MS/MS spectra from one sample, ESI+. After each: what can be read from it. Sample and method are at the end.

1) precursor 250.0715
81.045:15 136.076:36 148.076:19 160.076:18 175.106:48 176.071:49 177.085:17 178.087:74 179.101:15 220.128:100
Neutral losses: C2H2O3 to 176.071. Small ions: 136.076 C8H10NO+, 81.045 C4H5N2+. Often a marker: 136.076 (tyrosine immonium); isomers are possible. Observed at 1.2 min.

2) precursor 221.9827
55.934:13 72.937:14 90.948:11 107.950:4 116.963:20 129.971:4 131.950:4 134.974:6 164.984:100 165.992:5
Likely inorganic or metal-containing ion. Observed at 1.2 min.

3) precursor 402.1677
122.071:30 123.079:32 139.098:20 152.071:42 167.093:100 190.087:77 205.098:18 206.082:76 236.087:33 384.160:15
Small ions: 152.071 C8H10NO2+, 122.071 C6H8N3+. Observed at 1.2 min.

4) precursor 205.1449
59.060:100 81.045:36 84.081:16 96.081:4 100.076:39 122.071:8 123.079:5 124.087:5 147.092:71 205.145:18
Ion formula probably C11H17N4+. Observed at 1.2 min.
Candidates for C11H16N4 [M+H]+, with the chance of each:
  0.10 N'-[N'-(2-phenylethyl)carbamimidoyl]ethanimidamide, CC(N)=NC(N)=NCCc1ccccc1
  0.90 none of these
Assigned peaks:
  59.060 = C2H7N2+ (C9H10N2 lost)
  81.045 = C4H5N2+ (C7H12N2 lost)
  84.081 = C5H10N+ (C6H7N3 lost)
  96.081 = C6H10N+ (C5H7N3 lost)
  122.071 = C6H8N3+ (C5H9N lost)
  124.087 = C6H10N3+ (C5H7N lost)
  147.092 = C9H11N2+ (C2H6N2 lost)
  205.145 = C11H17N4+ precursor

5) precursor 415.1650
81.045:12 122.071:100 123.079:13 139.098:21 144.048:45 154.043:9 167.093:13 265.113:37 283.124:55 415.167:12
Small ions: 139.098 C6H11N4+, 122.071 C6H8N3+, 81.045 C4H5N2+. Candidate ion formulas, none certain: C17H27N4O6S+ (98% of fragment height). Observed at 1.2 min.

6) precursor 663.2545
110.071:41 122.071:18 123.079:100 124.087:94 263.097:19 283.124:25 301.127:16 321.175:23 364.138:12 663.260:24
Small ions: 124.087 C6H10N3+, 122.071 C6H8N3+, 110.071 C5H8N3+. Often a marker: 110.071 (histidine immonium); isomers are possible. Candidate ion formulas, none certain: C27H43N4O13S+ (100% of fragment height). Observed at 1.2 min.

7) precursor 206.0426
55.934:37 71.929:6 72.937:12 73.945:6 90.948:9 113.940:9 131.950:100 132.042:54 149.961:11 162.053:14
Likely inorganic or metal-containing ion. Observed at 1.3 min.

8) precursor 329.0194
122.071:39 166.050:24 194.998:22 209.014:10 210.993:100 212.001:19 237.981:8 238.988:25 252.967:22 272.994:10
Small ions: 122.071 C6H8N3+. Candidate ion formulas, none certain: C10H9N4O7S+ (91% of fragment height). Observed at 1.3 min.

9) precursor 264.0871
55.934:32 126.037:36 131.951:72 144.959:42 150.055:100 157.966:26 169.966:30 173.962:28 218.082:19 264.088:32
Ion C13H14NO5+, likely [M+H]+ of C13H13NO5; structure open. Some main peaks are unassigned, so the spectrum may be mixed. Observed at 1.3 min.

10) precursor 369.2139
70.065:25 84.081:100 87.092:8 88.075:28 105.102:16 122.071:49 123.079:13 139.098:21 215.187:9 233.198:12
Candidate ion formulas, none certain: C17H29N4O5+ (94% of fragment height). If right, neutral C17H28N4O5, [M+H]+. If C17H29N4O5+: peaks explained: 233.198 C10H25N4O2+, 215.187 C10H23N4O+, 139.098 C6H11N4+, 122.071 C6H8N3+, 105.102 C4H13N2O+, 88.075 C4H10NO+, 87.092 C4H11N2+, 84.081 C5H10N+, 70.065 C4H8N+. Observed at 1.3 min.

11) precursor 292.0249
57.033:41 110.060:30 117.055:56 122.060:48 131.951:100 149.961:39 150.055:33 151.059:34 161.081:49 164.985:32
Likely inorganic or metal-containing ion. A better scan would help confirm this. Observed at 1.4 min.

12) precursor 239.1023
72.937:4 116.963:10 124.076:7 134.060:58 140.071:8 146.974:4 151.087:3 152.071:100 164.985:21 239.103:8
Small ions: 152.071 C8H10NO2+, 140.071 C7H10NO2+, 124.076 C7H10NO+. Candidate ion formulas, none certain: C11H15N2O4+ (61% of fragment height). Observed at 1.4 min.

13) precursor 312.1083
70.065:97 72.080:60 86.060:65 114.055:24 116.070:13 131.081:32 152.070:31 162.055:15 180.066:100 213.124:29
Ion formula probably C14H18NO7+. Observed at 1.4 min.
Assigned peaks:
  70.065 = C4H8N+
  72.080 = C4H10N+
  86.060 = C4H8NO+
  114.055 = C5H8NO2+ (C9H10O5 lost)
  116.070 = C5H10NO2+ (C9H8O5 lost)
  152.070 = C8H10NO2+ (C6H8O5 lost)
  162.055 = C9H8NO2+ (C5H10O5 lost)
  180.066 = C9H10NO3+ (C5H8O4 lost)

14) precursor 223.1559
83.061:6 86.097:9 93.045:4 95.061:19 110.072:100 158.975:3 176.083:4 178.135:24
Tentatively 2-amino-N-cyclopentyl-3-(1H-imidazol-5-yl)propanamide, NC(Cc1cnc[nH]1)C(=O)NC1CCCC1 or a related isomer (C11H18N4O, [M+H]+). Class: Carboxylic acids and derivatives. Observed at 1.5 min.
Candidates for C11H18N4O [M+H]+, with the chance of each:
  0.17 2-amino-N-cyclopentyl-3-(1H-imidazol-5-yl)propanamide, NC(Cc1cnc[nH]1)C(=O)NC1CCCC1
  0.11 2-(cyclopentylamino)-3-(1H-imidazol-5-yl)propanamide, NC(=O)C(Cc1cnc[nH]1)NC1CCCC1
  0.05 2-amino-3-(1H-imidazol-5-yl)-1-piperidin-1-ylpropan-1-one, NC(Cc1cnc[nH]1)C(=O)N1CCCCC1
  0.67 none of these
Assigned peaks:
  83.061 = C4H7N2+ (C7H12N2O lost)
  86.097 = C5H12N+ (C6H7N3O lost)
  93.045 = C5H5N2+ (C6H14N2O lost)
  95.061 = C5H7N2+ (C6H12N2O lost)
  110.072 = C5H8N3+ (C6H11NO lost)

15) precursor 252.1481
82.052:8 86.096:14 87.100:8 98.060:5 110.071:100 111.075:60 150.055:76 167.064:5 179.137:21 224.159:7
Small ions: 110.071 C5H8N3+, 86.096 C5H12N+. Often a marker: 110.071 (histidine immonium); isomers are possible. Observed at 1.5 min.

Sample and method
Species: Burkholderia
Instrument: Orbitrap ID-X
Sample: extract: butanol; method: Orbitrap ID-X LC-MS/MS; medium: M9
Project: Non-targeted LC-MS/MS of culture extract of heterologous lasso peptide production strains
